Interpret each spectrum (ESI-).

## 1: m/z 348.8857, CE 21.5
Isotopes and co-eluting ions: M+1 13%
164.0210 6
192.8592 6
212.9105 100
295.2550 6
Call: Likely inorganic or metal-containing ion. (p = 0.65). RT = 35.1 min

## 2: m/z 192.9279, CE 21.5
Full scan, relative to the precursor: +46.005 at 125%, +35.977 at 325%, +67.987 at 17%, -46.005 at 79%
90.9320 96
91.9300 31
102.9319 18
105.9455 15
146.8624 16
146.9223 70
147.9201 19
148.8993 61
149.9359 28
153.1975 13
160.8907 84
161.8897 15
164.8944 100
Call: Likely inorganic or metal-containing ion. (p = 0.80). RT = 35.2 min

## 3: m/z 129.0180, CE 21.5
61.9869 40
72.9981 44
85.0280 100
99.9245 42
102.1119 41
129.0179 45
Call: Likely inorganic or metal-containing ion. This scan alone may not settle the call. (p = 0.78) The spectrum may be mixed. RT = 35.2 min

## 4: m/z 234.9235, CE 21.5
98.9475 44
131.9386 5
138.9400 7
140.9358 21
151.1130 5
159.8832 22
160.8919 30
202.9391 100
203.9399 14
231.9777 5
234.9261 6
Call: Likely inorganic or metal-containing ion. (p = 0.80) The spectrum may be mixed. RT = 35.4 min

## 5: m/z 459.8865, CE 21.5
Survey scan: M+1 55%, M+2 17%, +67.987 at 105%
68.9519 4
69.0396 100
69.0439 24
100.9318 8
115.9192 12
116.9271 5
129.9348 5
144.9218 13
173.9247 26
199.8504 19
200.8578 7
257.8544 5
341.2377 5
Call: Likely inorganic or metal-containing ion. (p = 0.80). RT = 35.5 min

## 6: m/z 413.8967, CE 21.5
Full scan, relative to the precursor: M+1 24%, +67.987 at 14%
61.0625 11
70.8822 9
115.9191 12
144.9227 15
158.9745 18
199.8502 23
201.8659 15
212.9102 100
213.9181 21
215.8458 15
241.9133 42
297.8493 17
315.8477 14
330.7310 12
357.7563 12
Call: Likely inorganic or metal-containing ion. (p = 0.80). RT = 35.5 min

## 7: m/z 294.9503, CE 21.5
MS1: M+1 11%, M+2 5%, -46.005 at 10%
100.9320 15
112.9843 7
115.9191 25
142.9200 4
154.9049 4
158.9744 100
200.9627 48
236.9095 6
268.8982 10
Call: Likely inorganic or metal-containing ion. (p = 0.80). RT = 35.6 min

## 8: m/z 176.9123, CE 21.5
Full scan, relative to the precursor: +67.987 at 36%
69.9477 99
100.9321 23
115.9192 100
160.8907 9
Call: Likely inorganic or metal-containing ion. (p = 0.65). RT = 35.8 min

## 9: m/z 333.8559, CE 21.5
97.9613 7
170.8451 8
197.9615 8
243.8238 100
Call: Likely inorganic or metal-containing ion. (p = 0.65). RT = 35.8 min

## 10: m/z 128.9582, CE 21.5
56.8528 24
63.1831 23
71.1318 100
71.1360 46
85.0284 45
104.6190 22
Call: Likely inorganic or metal-containing ion. This scan alone may not settle the call. (p = 0.78) The spectrum may be mixed. RT = 36.0 min

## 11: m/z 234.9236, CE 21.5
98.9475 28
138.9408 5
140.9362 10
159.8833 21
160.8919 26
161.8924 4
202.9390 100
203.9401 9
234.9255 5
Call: Likely inorganic or metal-containing ion. (p = 0.80) The spectrum may be mixed. RT = 36.0 min

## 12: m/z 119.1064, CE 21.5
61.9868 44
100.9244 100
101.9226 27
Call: Likely inorganic or metal-containing ion. This scan alone may not settle the call. (p = 0.78) The spectrum may be mixed. RT = 36.2 min

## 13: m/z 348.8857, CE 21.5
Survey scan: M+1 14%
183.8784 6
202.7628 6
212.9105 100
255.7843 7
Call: Likely inorganic or metal-containing ion. (p = 0.65). RT = 36.4 min

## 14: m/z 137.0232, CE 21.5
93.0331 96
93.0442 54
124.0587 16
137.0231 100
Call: Likely inorganic or metal-containing ion. This scan alone may not settle the call. (p = 0.78) The spectrum may be mixed. RT = 36.5 min

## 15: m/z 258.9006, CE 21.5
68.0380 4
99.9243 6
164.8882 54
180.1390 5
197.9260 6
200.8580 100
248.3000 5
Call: Likely inorganic or metal-containing ion. This scan alone may not settle the call. (p = 0.78). RT = 36.6 min

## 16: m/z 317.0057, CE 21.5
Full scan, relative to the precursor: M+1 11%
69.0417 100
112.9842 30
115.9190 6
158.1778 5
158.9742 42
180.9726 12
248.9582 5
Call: Likely inorganic or metal-containing ion. (p = 0.80). RT = 36.6 min

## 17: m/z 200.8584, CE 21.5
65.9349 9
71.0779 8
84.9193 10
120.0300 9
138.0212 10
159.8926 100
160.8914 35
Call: Likely inorganic or metal-containing ion. (p = 0.65) The spectrum may be mixed. RT = 36.8 min

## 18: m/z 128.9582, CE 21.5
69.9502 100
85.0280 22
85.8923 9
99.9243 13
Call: Likely inorganic or metal-containing ion. (p = 0.65) The spectrum may be mixed. RT = 36.8 min

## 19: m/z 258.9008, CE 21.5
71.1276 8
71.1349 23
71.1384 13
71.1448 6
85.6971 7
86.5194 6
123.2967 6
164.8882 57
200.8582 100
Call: Likely inorganic or metal-containing ion. This scan alone may not settle the call. (p = 0.78). RT = 36.8 min

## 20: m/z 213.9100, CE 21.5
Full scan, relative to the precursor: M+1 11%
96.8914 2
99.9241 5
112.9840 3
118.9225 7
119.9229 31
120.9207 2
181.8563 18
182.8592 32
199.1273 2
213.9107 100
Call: Likely inorganic or metal-containing ion. (p = 0.80). RT = 36.8 min

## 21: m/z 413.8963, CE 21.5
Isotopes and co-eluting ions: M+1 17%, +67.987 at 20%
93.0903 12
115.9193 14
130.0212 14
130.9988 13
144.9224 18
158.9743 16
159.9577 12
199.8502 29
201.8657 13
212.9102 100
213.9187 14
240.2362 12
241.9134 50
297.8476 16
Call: Likely inorganic or metal-containing ion. (p = 0.80). RT = 37.0 min

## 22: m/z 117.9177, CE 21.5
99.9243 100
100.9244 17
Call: Likely inorganic or metal-containing ion. This scan alone may not settle the call. (p = 0.78) The spectrum may be mixed. RT = 37.0 min

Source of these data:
Sample origin: Solanum lycopersicum
Mass spectrometer: Thermo Q Exactive Plus Orbitrap
Preparation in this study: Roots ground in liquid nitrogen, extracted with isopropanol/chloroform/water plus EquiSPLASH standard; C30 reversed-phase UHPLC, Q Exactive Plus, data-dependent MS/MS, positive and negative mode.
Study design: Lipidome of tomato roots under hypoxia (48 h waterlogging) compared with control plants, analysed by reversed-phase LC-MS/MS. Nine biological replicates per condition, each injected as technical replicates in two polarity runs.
Method: C30 reversed phase, negative mode
Strain: Moneymaker
Treatment: hypoxia (48 h waterlogging)
Extract: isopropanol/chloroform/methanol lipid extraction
Material: roots
Project: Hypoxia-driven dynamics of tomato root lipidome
